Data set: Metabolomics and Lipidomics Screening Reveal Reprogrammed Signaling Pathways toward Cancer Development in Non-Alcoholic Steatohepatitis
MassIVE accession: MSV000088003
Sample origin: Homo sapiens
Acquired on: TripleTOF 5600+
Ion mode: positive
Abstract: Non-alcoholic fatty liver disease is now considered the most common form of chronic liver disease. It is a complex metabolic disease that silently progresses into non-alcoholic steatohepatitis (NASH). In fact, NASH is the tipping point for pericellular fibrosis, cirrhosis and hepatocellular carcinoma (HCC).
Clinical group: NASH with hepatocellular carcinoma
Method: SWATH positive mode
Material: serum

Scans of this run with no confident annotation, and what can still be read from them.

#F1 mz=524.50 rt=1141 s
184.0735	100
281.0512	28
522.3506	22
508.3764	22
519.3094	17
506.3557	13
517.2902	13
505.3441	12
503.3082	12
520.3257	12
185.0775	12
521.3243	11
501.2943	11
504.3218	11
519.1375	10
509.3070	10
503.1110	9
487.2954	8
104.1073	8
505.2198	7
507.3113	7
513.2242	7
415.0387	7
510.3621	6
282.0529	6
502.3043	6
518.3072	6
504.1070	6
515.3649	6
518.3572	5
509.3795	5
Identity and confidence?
Likely siloxane background ion. A better scan would help confirm this. Estimated probability 0.93.

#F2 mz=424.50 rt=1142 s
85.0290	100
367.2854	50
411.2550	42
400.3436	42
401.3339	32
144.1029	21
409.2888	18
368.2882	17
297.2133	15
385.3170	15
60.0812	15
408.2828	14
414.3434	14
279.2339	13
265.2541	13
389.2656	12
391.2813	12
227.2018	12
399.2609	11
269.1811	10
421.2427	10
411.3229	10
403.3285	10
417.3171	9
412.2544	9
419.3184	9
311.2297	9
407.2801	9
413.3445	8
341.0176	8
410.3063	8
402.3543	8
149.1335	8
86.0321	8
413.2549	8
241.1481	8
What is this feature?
Likely siloxane background ion. A better scan would help confirm this. Estimated probability 0.93.

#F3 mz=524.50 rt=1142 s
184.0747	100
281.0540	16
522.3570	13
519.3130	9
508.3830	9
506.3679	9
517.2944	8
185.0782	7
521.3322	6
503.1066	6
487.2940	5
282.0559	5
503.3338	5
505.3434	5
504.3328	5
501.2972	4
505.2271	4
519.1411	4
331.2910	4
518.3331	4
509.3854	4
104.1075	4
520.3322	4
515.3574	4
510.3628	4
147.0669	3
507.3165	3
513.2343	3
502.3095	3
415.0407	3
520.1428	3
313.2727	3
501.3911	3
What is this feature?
Likely siloxane background ion. A better scan would help confirm this. Estimated probability 0.93.

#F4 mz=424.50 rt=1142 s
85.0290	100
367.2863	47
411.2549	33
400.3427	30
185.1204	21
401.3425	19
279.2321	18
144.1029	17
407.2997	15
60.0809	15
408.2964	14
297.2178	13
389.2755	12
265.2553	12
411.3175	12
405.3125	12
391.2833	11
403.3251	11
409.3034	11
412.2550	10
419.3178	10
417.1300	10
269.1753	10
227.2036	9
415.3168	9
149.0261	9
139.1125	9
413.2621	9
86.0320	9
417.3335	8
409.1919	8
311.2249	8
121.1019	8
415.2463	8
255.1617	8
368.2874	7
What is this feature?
Likely siloxane background ion. A better scan would help confirm this. Estimated probability 0.93.

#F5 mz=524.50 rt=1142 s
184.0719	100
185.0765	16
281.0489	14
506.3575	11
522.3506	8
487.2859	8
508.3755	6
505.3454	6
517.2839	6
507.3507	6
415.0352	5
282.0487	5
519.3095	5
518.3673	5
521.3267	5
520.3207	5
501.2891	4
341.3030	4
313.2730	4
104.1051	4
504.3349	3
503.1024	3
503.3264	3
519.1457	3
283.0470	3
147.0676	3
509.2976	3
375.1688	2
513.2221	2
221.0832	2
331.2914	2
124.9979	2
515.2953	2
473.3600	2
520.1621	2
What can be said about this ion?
Likely siloxane background ion. A better scan would help confirm this. Estimated probability 0.93.

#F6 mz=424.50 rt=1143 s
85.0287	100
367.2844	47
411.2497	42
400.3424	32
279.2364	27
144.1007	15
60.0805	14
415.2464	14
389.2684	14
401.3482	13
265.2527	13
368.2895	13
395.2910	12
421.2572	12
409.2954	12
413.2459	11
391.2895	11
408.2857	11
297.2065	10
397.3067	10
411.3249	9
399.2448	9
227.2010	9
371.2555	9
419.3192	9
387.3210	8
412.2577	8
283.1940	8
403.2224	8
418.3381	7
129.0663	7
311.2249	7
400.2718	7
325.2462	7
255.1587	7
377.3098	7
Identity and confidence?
Likely siloxane background ion. A better scan would help confirm this. Estimated probability 0.93.

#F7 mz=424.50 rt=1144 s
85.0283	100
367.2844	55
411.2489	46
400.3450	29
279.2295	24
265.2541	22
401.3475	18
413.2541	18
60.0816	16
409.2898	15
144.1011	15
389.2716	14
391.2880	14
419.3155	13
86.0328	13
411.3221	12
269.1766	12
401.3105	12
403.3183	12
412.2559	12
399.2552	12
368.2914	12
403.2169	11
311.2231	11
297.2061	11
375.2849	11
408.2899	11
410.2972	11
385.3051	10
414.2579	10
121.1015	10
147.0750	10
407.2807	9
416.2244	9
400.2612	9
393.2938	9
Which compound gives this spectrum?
Likely siloxane background ion. A better scan would help confirm this. Estimated probability 0.93.

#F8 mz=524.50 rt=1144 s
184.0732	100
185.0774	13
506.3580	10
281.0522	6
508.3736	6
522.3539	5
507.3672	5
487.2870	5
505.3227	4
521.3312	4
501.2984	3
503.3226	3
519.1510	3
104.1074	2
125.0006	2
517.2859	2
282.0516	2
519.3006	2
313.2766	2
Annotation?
Likely siloxane background ion. A better scan would help confirm this. Estimated probability 0.93.

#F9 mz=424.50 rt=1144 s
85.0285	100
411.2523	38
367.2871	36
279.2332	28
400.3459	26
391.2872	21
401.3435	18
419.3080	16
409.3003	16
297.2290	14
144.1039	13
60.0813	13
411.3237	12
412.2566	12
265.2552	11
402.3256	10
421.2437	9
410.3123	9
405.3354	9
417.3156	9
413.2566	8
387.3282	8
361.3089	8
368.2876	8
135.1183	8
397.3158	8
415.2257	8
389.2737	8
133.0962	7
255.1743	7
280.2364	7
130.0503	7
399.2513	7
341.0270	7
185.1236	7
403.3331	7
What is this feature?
Likely siloxane background ion. A better scan would help confirm this. Estimated probability 0.93.

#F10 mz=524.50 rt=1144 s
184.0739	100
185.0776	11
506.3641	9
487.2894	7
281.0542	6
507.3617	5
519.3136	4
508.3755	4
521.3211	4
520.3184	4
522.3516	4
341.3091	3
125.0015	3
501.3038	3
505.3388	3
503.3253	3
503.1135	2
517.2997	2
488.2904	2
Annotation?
Likely siloxane background ion. A better scan would help confirm this. Estimated probability 0.93.

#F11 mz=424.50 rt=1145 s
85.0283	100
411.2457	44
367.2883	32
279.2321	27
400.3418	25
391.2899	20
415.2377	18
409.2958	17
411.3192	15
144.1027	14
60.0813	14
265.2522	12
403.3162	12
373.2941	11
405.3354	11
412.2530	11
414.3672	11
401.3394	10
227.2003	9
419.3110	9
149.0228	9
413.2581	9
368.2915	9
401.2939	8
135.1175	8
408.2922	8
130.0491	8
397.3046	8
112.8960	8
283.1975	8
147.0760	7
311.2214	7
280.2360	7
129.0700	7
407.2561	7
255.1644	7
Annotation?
Likely siloxane background ion. A better scan would help confirm this. Estimated probability 0.93.

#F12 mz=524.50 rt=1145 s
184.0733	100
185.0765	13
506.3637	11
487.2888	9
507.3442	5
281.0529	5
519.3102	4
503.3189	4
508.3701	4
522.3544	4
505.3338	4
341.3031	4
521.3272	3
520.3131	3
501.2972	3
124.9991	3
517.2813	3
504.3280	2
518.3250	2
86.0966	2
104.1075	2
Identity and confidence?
Likely siloxane background ion. A better scan would help confirm this. Estimated probability 0.93.

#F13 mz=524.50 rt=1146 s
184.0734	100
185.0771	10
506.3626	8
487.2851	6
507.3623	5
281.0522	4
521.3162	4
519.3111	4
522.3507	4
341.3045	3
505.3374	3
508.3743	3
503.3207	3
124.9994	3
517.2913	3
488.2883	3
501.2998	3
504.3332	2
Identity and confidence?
Likely siloxane background ion. A better scan would help confirm this. Estimated probability 0.93.

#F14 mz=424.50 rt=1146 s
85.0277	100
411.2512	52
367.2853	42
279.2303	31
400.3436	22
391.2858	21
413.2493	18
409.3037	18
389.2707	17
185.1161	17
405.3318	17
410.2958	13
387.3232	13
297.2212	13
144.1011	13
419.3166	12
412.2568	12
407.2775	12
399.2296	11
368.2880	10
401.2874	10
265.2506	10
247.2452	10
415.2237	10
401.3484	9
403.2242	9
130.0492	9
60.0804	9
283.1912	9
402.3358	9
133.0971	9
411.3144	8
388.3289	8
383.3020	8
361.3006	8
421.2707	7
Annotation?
Likely siloxane background ion. A better scan would help confirm this. Estimated probability 0.93.

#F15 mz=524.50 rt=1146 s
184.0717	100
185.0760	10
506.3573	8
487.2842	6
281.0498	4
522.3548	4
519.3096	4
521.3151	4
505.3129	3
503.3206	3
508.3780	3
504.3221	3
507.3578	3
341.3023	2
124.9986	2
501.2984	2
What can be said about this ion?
Likely siloxane background ion. A better scan would help confirm this. Estimated probability 0.93.
